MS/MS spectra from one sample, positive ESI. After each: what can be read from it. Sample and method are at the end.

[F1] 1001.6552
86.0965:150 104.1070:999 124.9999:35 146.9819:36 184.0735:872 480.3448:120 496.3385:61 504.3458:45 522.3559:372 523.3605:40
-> By mass alone: 104.1070 C5H14NO+, 86.0965 C5H12N+. tR 2.6 min.

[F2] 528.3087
62.0605:275[C2H8NO+] 67.0547:199[C5H7+] 79.0546:168[C6H7+] 81.0702:182[C6H9+] 86.0966:283[C5H12N+] 91.0542:166[C7H7+] 93.0700:256[C7H9+] 95.0855:165[C7H11+] 104.1071:999[C5H14NO+] 105.0698:118[C8H9+] 119.0857:126[C9H11+] 184.0736:277[C5H15NO4P+] 387.2897:865[C25H39O3+] 469.2698:585[C25H42O6P+ (loss of C2H5NO)]
-> Best ion formula, uncertain: C27H47NO7P+. tR 2.5 min.

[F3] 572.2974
67.0546:38 79.0545:33 86.0966:135[C5H12N+] 88.0394:137[C3H6NO2+] 91.0543:34 93.0700:46[C7H9+] 98.9842:61[H4O4P+] 104.1071:84[C5H14NO+] 106.0500:83[C3H8NO3+] 125.0001:55[C2H6O4P+] 131.0856:34 184.0736:999[C5H15NO4P+] 185.0772:31 387.2898:92[C25H39O3+]
-> Tentatively the lipid LPS 22:5 (C28H46NO9P, [M+H]+). tR 2.5 min.

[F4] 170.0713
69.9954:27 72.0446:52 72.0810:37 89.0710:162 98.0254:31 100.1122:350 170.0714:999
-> Unknown. tR 2.8 min.

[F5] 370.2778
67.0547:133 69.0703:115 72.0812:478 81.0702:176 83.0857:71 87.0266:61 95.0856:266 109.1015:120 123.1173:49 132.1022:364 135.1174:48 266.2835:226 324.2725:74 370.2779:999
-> Losses from the precursor: CH2O2 to 324.2725. Ranked ion formulas (unconfirmed): C21H40NO2S+ (score 0.55, explains 97%). Top candidate: [M+H]+ of C21H39NO2S. Assuming C21H40NO2S+: assigned ions: 324.2725 C20H38NS+, 266.2835 C18H36N+, 135.1174 C10H15+, 132.1022 C6H14NO2+, 123.1173 C9H15+, 109.1015 C8H13+, 95.0856 C7H11+, 87.0266 C4H7S+, 83.0857 C6H11+, 81.0702 C6H9+, 72.0812 C4H10N+, 69.0703 C5H9+, 67.0547 C5H7+. tR 2.9 min.

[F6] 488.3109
120.9659:63 145.9977:80[C2H6NNaO3P+] 176.9926:371[C3H7NaO5P+] 195.0035:68[C3H9NaO6P+] 365.3021:31 427.2587:101[C21H41NaO5P+ (loss of C2H7NO)] 445.2692:999[C21H43NaO6P+ (loss of C2H5N)] 446.2730:84 488.3107:123[precursor]
-> Probably LPE O-18:1, C23H48NO6P, as [M+Na]+. tR 2.7 min.

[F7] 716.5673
252.2689:182[C17H34N+] 264.2687:999[C18H34N+] 265.2725:92 282.2782:47[C18H36NO+] 518.4918:144[C34H64NO2+] 536.5023:108[C34H66NO3+]
-> Probably HexCer 34:1;O3, C40H77NO9, as [M+H]+. tR 3.4 min.

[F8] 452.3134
83.0857:34 84.0809:73[C5H10N+] 85.0285:71[C4H5O2+] 155.0105:76[C3H8O5P+] 280.2997:999[C19H38N+] 281.3032:113 298.3100:462[C19H40NO+] 299.3129:55 378.2763:63[C19H41NO4P+ (loss of C3H6O2)] 434.3034:234[C22H45NO5P+ (loss of H2O)] 452.3138:280[precursor]
-> Tentatively the lipid LPE O-17:1 (C22H46NO6P, [M+H]+). tR 2.6 min.

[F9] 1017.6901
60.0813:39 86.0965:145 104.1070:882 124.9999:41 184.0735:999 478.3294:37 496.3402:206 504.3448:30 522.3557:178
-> By mass alone: 104.1070 C5H14NO+, 86.0965 C5H12N+. tR 2.5 min.

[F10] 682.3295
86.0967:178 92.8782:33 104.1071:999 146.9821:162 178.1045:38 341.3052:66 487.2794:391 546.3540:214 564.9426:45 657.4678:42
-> By mass alone: 104.1071 C5H14NO+, 86.0967 C5H12N+. tR 5.7 min.

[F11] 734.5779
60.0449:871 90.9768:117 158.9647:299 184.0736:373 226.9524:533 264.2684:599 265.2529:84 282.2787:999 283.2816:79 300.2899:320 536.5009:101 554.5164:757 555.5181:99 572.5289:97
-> Losses from the precursor: C6H12O6 to 554.5164. By mass alone: 60.0449 C2H6NO+. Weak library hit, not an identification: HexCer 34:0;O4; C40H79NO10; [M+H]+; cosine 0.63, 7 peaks. tR 3.2 min.

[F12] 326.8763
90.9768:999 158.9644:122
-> Reads as salt cluster ion (C2H6O6Cl2Na4K+). tR 4.0 min.

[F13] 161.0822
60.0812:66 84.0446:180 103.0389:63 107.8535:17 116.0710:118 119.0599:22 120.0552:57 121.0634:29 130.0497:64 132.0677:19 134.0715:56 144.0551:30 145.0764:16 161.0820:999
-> Best ion formula, uncertain: C8H9N4+. tR 2.8 min.

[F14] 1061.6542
86.0966:175[C5H12N+] 104.1071:999[C5H14NO+] 146.9820:153[C2H5NaO4P+] 184.0737:158 313.2729:39 459.2496:214 507.2457:47 518.3233:237 566.3243:30
-> Best ion formula, uncertain: C52H100N2NaO14P2+. tR 2.5 min.

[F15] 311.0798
57.0705:74[C4H9+] 71.0859:51[C5H11+] 92.0490:72[C6H6N+] 108.0445:247[C6H6NO+] 110.0600:47[C6H8NO+] 127.0493:45 155.0694:54 156.0117:558[C6H6NO2S+] 156.0771:664[C6H10N3O2+] 158.1541:123 218.0225:73[C6H8N3O4S+ (loss of C6H7N)] 270.2786:723 311.0803:999[precursor]
-> The ion is C12H15N4O4S+. tR 2.8 min.

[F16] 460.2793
105.0701:30 120.9662:67 145.9981:54[C2H6NNaO3P+] 176.9925:352[C3H7NaO5P+] 195.0029:59[C3H9NaO6P+] 337.2704:36 399.2278:107[C19H37NaO5P+ (loss of C2H7NO)] 417.2382:999[C19H39NaO6P+ (loss of C2H5N)] 418.2411:93 460.2819:139[precursor]
-> Tentatively the lipid LPE O-16:1 (C21H44NO6P, [M+Na]+). tR 2.6 min.

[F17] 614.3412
86.0967:129[C5H12N+] 104.1071:999[C5H14NO+] 105.1106:42 146.9819:175[C2H5NaO4P+] 341.3044:90[C21H41O3+] 465.2355:48 487.2796:410[C23H45NaO7P+] 488.2839:48 546.3537:284 547.3575:39
-> Best ion formula, uncertain: C29H54NNaO9P+. This ion alone may not settle the call. tR 5.8 min.

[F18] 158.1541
57.0705:87[C4H9+] 64.9779:27 86.0968:34[C5H12N+ (loss of C4H8O)] 90.9768:396 102.0915:392[C5H12NO+ (loss of C4H8)] 112.1121:62[C7H14N+ (loss of C2H6O)] 158.1543:999[precursor]
-> Likely formula C9H19NO ([M+H]+, ion C9H20NO+). tR 3.1 min.

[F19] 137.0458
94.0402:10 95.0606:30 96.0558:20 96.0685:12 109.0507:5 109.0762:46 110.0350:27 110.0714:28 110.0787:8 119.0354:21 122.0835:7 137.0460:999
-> The ion is C5H5N4O+. tR 2.8 min.

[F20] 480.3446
60.0813:76[C3H10N+] 62.0605:115[C2H8NO+] 83.0858:46[C6H11+] 86.0966:437[C5H12N+] 104.1071:999[C5H14NO+] 124.9999:268[C2H6O4P+] 155.0106:50[C3H8O5P+] 181.0262:183[C5H10O5P+] 184.0735:326[C5H15NO4P+] 240.0998:132[C8H19NO5P+] 308.2942:56[C20H38NO+] 339.2899:515[C21H39O3+] 340.2934:61 480.3455:708[precursor]
-> Likely formula C24H50NO6P ([M+H]+, ion C24H51NO6P+). tR 2.6 min.

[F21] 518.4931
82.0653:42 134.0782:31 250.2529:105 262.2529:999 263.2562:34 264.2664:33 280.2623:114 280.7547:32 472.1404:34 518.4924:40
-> Ranked ion formulas (unconfirmed): C34H64NO2+ (score 0.71, explains 47%). Assuming C34H64NO2+: peaks explained: 262.2529 C18H32N+, 250.2529 C17H32N+, 82.0653 C5H8N+. tR 3.6 min.

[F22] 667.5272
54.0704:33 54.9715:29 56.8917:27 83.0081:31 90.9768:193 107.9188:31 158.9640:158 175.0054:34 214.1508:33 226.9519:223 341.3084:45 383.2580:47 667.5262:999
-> Reads as inorganic or metal-containing ion. tR 5.0 min.

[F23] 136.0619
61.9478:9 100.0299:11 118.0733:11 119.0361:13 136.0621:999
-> The ion is C5H6N5+. tR 5.7 min.

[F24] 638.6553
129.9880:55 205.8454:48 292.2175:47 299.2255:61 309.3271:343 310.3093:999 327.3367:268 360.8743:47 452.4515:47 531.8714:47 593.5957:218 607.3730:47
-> Ranked ion formulas (unconfirmed): C40H84N3O2+ (score 0.10, explains 59%). tR 5.5 min.

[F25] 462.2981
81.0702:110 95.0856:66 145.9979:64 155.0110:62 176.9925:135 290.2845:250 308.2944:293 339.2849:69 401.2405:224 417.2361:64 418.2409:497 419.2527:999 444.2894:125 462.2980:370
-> The ion is C25H45KNO4+. This ion alone may not settle the call. tR 2.5 min.

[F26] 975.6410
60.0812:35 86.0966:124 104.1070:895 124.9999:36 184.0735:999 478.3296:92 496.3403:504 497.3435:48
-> By mass alone: 104.1070 C5H14NO+, 86.0966 C5H12N+. tR 2.5 min.

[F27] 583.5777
252.2676:59 264.2686:999[C18H34N+] 265.2720:71 282.2794:119[C18H36NO+] 520.5090:107[C34H66NO2+ (loss of C2H9NO)]
-> Tentatively the lipid Cer 36:1;O2 (C36H71NO3, [M+NH4]+). tR 4.1 min.

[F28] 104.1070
56.0499:8[C3H6N+ (loss of C2H8O)] 58.0657:43[C3H8N+ (loss of C2H6O)] 60.0813:150[C3H10N+ (loss of C2H4O)] 61.0110:14 64.0163:5 69.0339:25 86.0600:27 87.0443:125 104.1071:999[precursor]
-> [M]+ of C5H14NO; probably Choline, C[N+](C)(C)CCO or a near isomer. Likely class: Organonitrogen compounds. tR 2.8 min.
Ranked candidates for C5H14NO [M]+: 48% Choline, C[N+](C)(C)CCO; 52% something else

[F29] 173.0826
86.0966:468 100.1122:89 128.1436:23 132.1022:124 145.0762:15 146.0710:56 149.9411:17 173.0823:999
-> Losses from the precursor: HCN to 146.0710. By mass alone: 146.0710 C8H8N3+, 86.0966 C5H12N+. tR 2.8 min.
